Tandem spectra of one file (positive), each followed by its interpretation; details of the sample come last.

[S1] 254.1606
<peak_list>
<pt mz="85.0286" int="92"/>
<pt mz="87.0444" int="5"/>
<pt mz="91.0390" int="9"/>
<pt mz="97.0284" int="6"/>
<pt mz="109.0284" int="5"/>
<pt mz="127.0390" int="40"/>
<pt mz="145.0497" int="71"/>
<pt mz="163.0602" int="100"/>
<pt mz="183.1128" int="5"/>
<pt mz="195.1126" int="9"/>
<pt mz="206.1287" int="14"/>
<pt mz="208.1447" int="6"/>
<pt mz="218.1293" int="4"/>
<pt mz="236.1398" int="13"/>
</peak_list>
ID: Ion formula C10H24NO6+; adduct and structure open. A better scan would help confirm this. Much of the strong signal is not assigned to this ion. RT 101 s.

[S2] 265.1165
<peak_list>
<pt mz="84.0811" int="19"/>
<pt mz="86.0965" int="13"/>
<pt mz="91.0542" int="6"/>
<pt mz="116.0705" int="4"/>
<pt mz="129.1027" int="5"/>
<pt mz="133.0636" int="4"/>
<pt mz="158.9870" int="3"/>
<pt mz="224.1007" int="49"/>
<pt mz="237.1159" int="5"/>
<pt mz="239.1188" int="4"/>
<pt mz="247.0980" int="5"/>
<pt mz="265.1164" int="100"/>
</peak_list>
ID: Ion formula C11H18N2NaO4+; adduct and structure open. Another ion of the same compound would help confirm this. RT 102 s.

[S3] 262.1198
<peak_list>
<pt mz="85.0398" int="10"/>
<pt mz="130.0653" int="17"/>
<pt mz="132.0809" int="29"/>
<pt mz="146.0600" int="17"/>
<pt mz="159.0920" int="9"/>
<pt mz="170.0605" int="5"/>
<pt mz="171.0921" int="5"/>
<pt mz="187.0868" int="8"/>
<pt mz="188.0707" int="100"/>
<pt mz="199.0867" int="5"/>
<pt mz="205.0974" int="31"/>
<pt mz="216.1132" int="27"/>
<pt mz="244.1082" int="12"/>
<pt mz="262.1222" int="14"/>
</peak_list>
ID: Tentatively Glycyl-tryptophan, NCC(=O)NC(Cc1c[nH]c2ccccc12)C(=O)O or a related isomer (C13H15N3O3, [M+H]+). Class: Carboxylic acids and derivatives. Estimated probability 0.68. RT 102 s.
Peak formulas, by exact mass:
  m/z 244.1082 C13H14N3O2+ loss of H2O
  m/z 216.1132 C12H14N3O+ loss of CH2O2
  m/z 205.0974 C11H13N2O2+ loss of C2H3NO
  m/z 199.0867 C12H11N2O+ loss of CH5NO2
  m/z 188.0707 C11H10NO2+ loss of C2H6N2O
  m/z 187.0868 C11H11N2O+ loss of C2H5NO2
  m/z 171.0921 C11H11N2+ loss of C2H5NO3
  m/z 170.0605 C11H8NO+ loss of C2H8N2O2
  m/z 159.0920 C10H11N2+ loss of C3H5NO3
  m/z 146.0600 C9H8NO+ loss of C4H8N2O2
  m/z 132.0809 C9H10N+ loss of C4H6N2O3
  m/z 130.0653 C9H8N+ loss of C4H8N2O3
  m/z 85.0398 C3H5N2O+ loss of C10H11NO2
Possible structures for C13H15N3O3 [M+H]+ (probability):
  Glycyl-tryptophan, NCC(=O)NC(Cc1c[nH]c2ccccc12)C(=O)O, p=0.68
  other, p=0.32

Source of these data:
Organism or sample type: Bacillus subtilis
Acquired on: Q Exactive
Project: Bacillus-Fungus interaction IV
